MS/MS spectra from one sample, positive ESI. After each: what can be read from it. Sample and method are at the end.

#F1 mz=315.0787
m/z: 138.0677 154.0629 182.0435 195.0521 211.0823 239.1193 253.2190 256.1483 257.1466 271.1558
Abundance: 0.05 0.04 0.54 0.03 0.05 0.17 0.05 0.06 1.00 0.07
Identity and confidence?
Tentative composition C10H16N2NaO8+. This scan alone may not settle the call. Much of the strong signal is not assigned to this ion. Observed at 2.1 min.

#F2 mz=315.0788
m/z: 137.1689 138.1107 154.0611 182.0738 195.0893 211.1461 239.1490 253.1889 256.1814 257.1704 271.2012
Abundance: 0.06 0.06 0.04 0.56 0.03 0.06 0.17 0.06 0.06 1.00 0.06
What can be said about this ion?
Tentative composition C10H16N2NaO8+. This scan alone may not settle the call. Much of the strong signal is not assigned to this ion. Observed at 2.1 min.

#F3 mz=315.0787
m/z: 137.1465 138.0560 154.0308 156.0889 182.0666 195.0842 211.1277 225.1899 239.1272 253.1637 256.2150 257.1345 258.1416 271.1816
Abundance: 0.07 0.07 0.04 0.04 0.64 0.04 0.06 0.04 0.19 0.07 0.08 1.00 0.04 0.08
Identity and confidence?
Tentative composition C10H16N2NaO8+. This scan alone may not settle the call. Much of the strong signal is not assigned to this ion. Observed at 2.1 min.

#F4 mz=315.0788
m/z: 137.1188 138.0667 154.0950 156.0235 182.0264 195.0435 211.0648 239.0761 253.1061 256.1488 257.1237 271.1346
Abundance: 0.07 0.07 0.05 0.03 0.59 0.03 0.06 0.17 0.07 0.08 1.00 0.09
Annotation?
Tentative composition C10H16N2NaO8+. This scan alone may not settle the call. Much of the strong signal is not assigned to this ion. Observed at 2.1 min.

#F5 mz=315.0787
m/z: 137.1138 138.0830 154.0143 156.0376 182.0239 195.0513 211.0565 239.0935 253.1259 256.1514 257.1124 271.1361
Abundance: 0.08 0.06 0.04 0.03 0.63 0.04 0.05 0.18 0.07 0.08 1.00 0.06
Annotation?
Tentative composition C10H16N2NaO8+. This scan alone may not settle the call. Much of the strong signal is not assigned to this ion. Observed at 2.2 min.

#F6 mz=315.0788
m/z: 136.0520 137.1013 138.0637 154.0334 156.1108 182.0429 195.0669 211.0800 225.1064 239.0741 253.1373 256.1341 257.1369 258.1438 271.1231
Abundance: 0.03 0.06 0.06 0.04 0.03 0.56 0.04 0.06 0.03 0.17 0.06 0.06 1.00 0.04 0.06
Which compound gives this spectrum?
Tentative composition C10H16N2NaO8+. Much of the strong signal is not assigned to this ion. Observed at 2.2 min.

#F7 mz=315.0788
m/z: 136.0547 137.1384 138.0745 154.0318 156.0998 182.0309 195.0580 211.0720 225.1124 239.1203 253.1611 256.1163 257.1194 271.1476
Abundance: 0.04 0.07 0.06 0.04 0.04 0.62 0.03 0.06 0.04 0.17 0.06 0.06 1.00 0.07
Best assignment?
Tentative composition C10H16N2NaO8+. This scan alone may not settle the call. Much of the strong signal is not assigned to this ion. Observed at 2.2 min.

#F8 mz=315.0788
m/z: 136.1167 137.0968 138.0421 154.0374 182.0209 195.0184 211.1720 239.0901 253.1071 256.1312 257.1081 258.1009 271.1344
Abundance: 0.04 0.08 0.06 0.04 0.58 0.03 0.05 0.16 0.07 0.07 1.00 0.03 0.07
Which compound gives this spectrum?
Tentative composition C10H16N2NaO8+. This scan alone may not settle the call. Much of the strong signal is not assigned to this ion. Observed at 2.2 min.

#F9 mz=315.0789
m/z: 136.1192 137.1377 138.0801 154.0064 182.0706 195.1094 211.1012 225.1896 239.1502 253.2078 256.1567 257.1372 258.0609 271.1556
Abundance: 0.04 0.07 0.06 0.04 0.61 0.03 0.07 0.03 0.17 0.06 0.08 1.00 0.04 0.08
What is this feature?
Tentative composition C10H16N2NaO8+. This scan alone may not settle the call. Much of the strong signal is not assigned to this ion. Observed at 2.2 min.

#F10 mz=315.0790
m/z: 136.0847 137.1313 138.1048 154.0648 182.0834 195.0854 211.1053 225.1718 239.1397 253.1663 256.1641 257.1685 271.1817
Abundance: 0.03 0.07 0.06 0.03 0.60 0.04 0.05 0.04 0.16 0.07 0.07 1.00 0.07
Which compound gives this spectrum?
Tentative composition C10H16N2NaO8+. This scan alone may not settle the call. Much of the strong signal is not assigned to this ion. Observed at 2.2 min.

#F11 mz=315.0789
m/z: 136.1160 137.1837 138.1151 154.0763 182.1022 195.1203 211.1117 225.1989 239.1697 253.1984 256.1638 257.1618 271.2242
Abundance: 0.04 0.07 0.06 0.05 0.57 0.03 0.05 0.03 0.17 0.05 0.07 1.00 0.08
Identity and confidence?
Tentative composition C10H16N2NaO8+. This scan alone may not settle the call. Much of the strong signal is not assigned to this ion. Observed at 2.2 min.

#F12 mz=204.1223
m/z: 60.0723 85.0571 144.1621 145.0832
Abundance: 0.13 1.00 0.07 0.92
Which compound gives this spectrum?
Tentative composition C9H18NO4+. This scan alone may not settle the call. Much of the strong signal is not assigned to this ion. Observed at 2.2 min.

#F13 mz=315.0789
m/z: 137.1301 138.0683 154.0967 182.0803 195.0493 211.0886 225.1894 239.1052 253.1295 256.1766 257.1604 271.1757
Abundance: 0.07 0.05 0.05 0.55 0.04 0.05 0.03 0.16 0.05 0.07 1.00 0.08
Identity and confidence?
Tentative composition C10H16N2NaO8+. This scan alone may not settle the call. Much of the strong signal is not assigned to this ion. Observed at 2.3 min.

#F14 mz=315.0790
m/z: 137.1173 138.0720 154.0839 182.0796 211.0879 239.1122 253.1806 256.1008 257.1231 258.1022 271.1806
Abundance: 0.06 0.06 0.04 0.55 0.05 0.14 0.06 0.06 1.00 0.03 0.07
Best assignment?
Ion formula C10H16N2NaO8+; adduct and structure open. This scan alone may not settle the call. Much of the strong signal is not assigned to this ion. Observed at 2.3 min.

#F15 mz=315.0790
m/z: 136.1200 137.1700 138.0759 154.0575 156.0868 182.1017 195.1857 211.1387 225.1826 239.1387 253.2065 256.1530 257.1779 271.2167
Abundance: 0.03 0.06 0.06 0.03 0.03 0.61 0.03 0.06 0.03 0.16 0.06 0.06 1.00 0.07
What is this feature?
Tentative composition C10H16N2NaO8+. This scan alone may not settle the call. Much of the strong signal is not assigned to this ion. Observed at 2.3 min.

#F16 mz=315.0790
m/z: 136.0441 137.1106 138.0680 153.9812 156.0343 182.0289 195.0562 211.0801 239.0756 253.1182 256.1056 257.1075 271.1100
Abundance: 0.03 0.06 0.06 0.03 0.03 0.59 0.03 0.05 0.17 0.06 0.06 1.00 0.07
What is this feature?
Ion formula C10H16N2NaO8+; adduct and structure open. This scan alone may not settle the call. Much of the strong signal is not assigned to this ion. Observed at 2.3 min.

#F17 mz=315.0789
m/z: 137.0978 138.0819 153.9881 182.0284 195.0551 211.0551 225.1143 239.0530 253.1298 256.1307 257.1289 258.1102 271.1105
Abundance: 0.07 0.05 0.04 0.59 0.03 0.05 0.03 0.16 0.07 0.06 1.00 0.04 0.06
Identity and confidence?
Ion formula C10H16N2NaO8+; adduct and structure open. This scan alone may not settle the call. Much of the strong signal is not assigned to this ion. Observed at 2.3 min.

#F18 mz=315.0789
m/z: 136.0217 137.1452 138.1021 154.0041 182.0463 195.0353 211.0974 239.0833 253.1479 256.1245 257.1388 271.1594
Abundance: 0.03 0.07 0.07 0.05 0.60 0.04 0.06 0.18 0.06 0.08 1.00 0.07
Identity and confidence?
Tentative composition C10H16N2NaO8+. This scan alone may not settle the call. Much of the strong signal is not assigned to this ion. Observed at 2.3 min.

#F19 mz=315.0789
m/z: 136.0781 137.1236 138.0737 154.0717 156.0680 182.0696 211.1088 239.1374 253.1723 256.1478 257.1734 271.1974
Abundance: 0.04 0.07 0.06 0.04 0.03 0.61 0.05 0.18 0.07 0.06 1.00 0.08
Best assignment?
Tentative composition C10H16N2NaO8+. This scan alone may not settle the call. Much of the strong signal is not assigned to this ion. Observed at 2.3 min.

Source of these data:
Organism or sample type: Homo sapiens
Mass spectrometer: LTQ Orbitrap Velos (Thermo Scientific)
Material: maternal plasma
Data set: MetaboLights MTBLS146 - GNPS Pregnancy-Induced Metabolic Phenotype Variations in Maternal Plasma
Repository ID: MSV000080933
